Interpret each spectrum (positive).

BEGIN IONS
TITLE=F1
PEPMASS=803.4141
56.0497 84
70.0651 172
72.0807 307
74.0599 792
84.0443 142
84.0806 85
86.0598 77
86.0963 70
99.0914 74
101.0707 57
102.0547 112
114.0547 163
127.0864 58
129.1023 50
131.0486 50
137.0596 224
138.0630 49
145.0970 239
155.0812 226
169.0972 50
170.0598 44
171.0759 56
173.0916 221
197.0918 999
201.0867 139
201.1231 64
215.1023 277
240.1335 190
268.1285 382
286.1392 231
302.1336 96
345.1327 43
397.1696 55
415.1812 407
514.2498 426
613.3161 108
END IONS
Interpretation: By mass alone: 173.0916 C7H13N2O3+, 171.0759 C7H11N2O3+, 155.0812 C7H11N2O2+, 145.0970 C6H13N2O2+, 137.0596 C8H9O2+, 127.0864 C6H11N2O+, 114.0547 C5H8NO2+, 102.0547 C4H8NO2+, 101.0707 C4H9N2O+, 99.0914 C5H11N2+, 86.0963 C5H12N+, 86.0598 C4H8NO+, 84.0806 C5H10N+, 84.0443 C4H6NO+, 74.0599 C3H8NO+, 72.0807 C4H10N+, 70.0651 C4H8N+, 56.0497 C3H6N+. No formula scored well. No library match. Energy setting: 27.5.

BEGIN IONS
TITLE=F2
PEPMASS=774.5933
55.0544 37
57.0701 505 C4H9+
69.0698 87 C5H9+
71.0855 381 C5H11+
73.0647 89 C4H9O+
83.0855 34
85.1010 227 C6H13+
87.0438 121 C4H7O2+
89.0596 999 C4H9O2+
97.1012 22
107.0698 45 C4H11O3+
117.0906 44 C6H13O2+
133.0858 337 C6H13O3+
177.1117 147 C8H17O4+
184.0733 21
221.1386 20
299.2943 93 C19H39O2+
326.9222 21
423.3281 20
758.5645 20
774.5848 94 C39H84NO13+ (precursor)
END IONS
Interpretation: C39H84NO13+; most likely C39H80O13 as [M+NH4]+. No structure assigned. Confidence 0.79. Energy setting: 27.5.
Candidates for C39H80O13 [M+NH4]+, with the chance of each: CCCCCCCCCCCCCCCOCCOCCOCCOCCOCCOCCOCCOCCOCCOCCOCCOCCO (0.08); CCCCCCCCCCCCCOCC(C)OCC(C)OCCOCCOCCOCCOCCOCCOCCOCCOCCOCCO (in silico) (0.03); CCCCCCCCCCCCOCC(C)OCC(C)OCC(C)OCCOCCOCCOCCOCCOCCOCCOCCOCCO (in silico) (0.03); none of these (0.86)

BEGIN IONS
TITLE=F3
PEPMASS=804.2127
65.0386 49 C5H5+
121.0280 24
139.0388 48 C7H7O3+
149.0231 999 C8H5O3+
193.0492 752 C10H9O4+
194.0532 21
237.0751 203 C12H13O5+
341.0655 46 C18H13O7+
359.0738 25
385.0910 125 C20H17O8+
429.1164 36
577.1335 85 C30H25O12+
621.1647 39
769.1682 49
END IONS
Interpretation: Tentatively O=C(O)c1ccc(C(=O)OCCOC(=O)c2ccc(C(=O)OCCOC(=O)c3ccc(C(=O)OCCOC(=O)c4ccc(C(=O)OCCO)cc4)cc3)cc2)cc1 or a related isomer (C40H34O17, [M+NH4]+). Likely class: Carboxylic acids and derivatives. Confidence 0.51. Energy setting: 27.5.
Candidates for C40H34O17 [M+NH4]+, with the chance of each: O=C(O)c1ccc(C(=O)OCCOC(=O)c2ccc(C(=O)OCCOC(=O)c3ccc(C(=O)OCCOC(=O)c4ccc(C(=O)OCCO)cc4)cc3)cc2)cc1 (0.35); none of these (0.65)

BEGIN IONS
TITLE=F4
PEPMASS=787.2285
57.0337 28
69.0334 21
70.0651 21
71.0491 123 C4H7O+
85.0282 204 C4H5O2+
97.0282 25
129.0543 31
153.0180 69 C7H5O4+
229.0491 27
257.0439 25
274.0466 45
285.0385 45 C15H9O6+
302.0414 159 C15H10O7+•
317.0648 999 C16H13O7+
318.0682 44
END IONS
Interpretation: Tentatively COc1cc(-c2oc3cc(OC4OC(COC5OC(C)C(O)C(O)C5O)C(O)C(O)C4O)cc(O)c3c(=O)c2OC2OC(CO)C(O)C(O)C2O)ccc1O or a related isomer (C34H42O21, [M+H]+). Likely class: Flavonoids. Confidence 0.52. Energy setting: 27.5.
Candidates for C34H42O21 [M+H]+, with the chance of each: COc1cc(-c2oc3cc(OC4OC(CO)C(O)C(O)C4O)cc(O)c3c(=O)c2OC2OC(COC3OC(C)C(O)C(O)C3O)C(O)C(O)C2O)ccc1O (0.12); COc1cc(-c2oc3cc(OC4OC(CO)C(O)C(O)C4O)cc(O)c3c(=O)c2OC2OC(CO)C(O)C(O)C2OC2OC(C)C(O)C(O)C2O)ccc1O (0.06); COc1cc(-c2oc3cc(OC4OC(COC5OC(C)C(O)C(O)C5O)C(O)C(O)C4O)cc(O)c3c(=O)c2OC2OC(CO)C(O)C(O)C2O)ccc1O (0.05); COc1ccc(-c2oc3cc(OC4OC(CO)C(O)C(O)C4O)cc(O)c3c(=O)c2OC2OC(COC3OC(C)C(O)C(O)C3O)C(O)C(O)C2O)cc1O (0.05); none of these (0.72)

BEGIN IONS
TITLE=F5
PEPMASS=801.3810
70.0651 999 C4H8N+
72.0805 43 C4H10N+
74.0598 45 C3H8NO+
84.0443 38
84.0807 79 C5H10N+
86.0963 175 C5H12N+
91.0541 102 C7H7+
98.0598 57 C5H8NO+
107.0490 52 C7H7O+
110.0711 23
118.0649 177 C8H8N+
119.0488 49 C8H7O+
120.0806 85 C8H10N+
123.0436 42 C7H7O2+
129.1022 41 C6H13N2O+
136.0755 219 C8H10NO+
146.0598 330 C9H8NO+
162.0548 58 C9H8NO2+
165.0544 43 C9H9O3+
172.1124 35
182.0810 56 C9H12NO3+
183.1485 35
192.1013 40 C11H14NO2+
211.1447 32
217.1335 21
236.1070 40 C16H14NO+
281.1276 22
309.1230 107 C18H17N2O3+
356.1959 21
801.3832 147 C42H53N6O10+ (precursor)
END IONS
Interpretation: Tentative composition C42H53N6O10+. Confidence 0.54. Energy setting: 27.5.

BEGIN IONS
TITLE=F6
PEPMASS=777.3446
59.0606 30
70.0651 999 C4H8N+
84.0443 130 C4H6NO+
84.0807 24
86.0963 77 C5H12N+
91.0541 23
115.0864 35
118.0649 52 C8H8N+
120.0805 22
125.0706 23
136.0757 34
146.0599 88 C9H8NO+
172.1116 100 C12H14N+
174.0551 22
182.0811 24
197.1286 22
216.1253 22
217.1336 34
223.0750 22
236.1065 46 C16H14NO+
243.1127 69 C14H15N2O2+
273.0870 21
293.1122 27
322.1749 33
372.1552 21
467.2283 28
507.2255 29
535.2164 36
553.2284 212 C28H33N4O8+
END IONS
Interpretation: Tentative composition C39H49N6O11+. Confidence 0.83. Energy setting: 27.5.

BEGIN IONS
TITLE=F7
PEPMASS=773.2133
57.0337 21
69.0335 23
70.0650 48
71.0491 111 C4H7O+
84.0806 25
85.0283 188 C4H5O2+
95.0853 72 C7H11+
97.0282 25
123.0802 23
129.0544 28
137.0232 32
153.0181 39
207.1377 51 C13H19O2+
229.0491 49 C13H9O4+
257.0443 32
303.0493 999 C15H11O7+
304.0532 40
END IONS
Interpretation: C33H41O21+; most likely C33H40O21 as [M+H]+. No structure assigned. Likely class: Flavonoids. Confidence 0.94. Energy setting: 27.5.
Candidates for C33H40O21 [M+H]+, with the chance of each: CC1OC(OC2C(Oc3c(-c4ccc(O)c(O)c4)oc4cc(OC5OC(CO)C(O)C(O)C5O)cc(O)c4c3=O)OC(CO)C(O)C2O)C(O)C(O)C1O (0.08); CC1OC(OCC2OC(Oc3c(-c4ccc(O)cc4)oc4cc(O)c(OC5OC(CO)C(O)C(O)C5O)c(O)c4c3=O)C(O)C(O)C2O)C(O)C(O)C1O (0.04); CC1OC(OCC2OC(Oc3cc(O)c4c(=O)c(OC5OC(CO)C(O)C(O)C5O)c(-c5ccc(O)c(O)c5)oc4c3)C(O)C(O)C2O)C(O)C(O)C1O (0.03); none of these (0.85)

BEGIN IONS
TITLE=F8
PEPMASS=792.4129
60.0445 68 C2H6NO+
69.0699 55 C5H9+
70.0651 946 C4H8N+
86.0962 999 C5H12N+
102.0548 30
112.0391 39
120.0805 129 C8H10N+
147.0762 39
157.0969 137 C7H13N2O2+
166.0859 107 C9H12NO2+
167.0811 88 C8H11N2O2+
175.0711 32
185.0917 78 C8H13N2O3+
207.1128 26
225.1228 62 C11H17N2O3+
235.1072 37
243.1335 59 C11H19N2O4+
253.1178 52 C12H17N2O4+
254.1129 43 C11H16N3O4+
272.1235 28
328.2224 32
356.2170 64 C17H30N3O5+
419.1906 28
437.2022 452
438.2046 22
END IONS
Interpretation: Tentative composition C37H58N7O12+. Confidence 0.57. Energy setting: 27.5.

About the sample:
Species named by the depositors: Manihot esculenta
Acquired on: Q Exactive
Title: Reference metabolome of Manihot esculenta, several tissues, redundant spectra removed
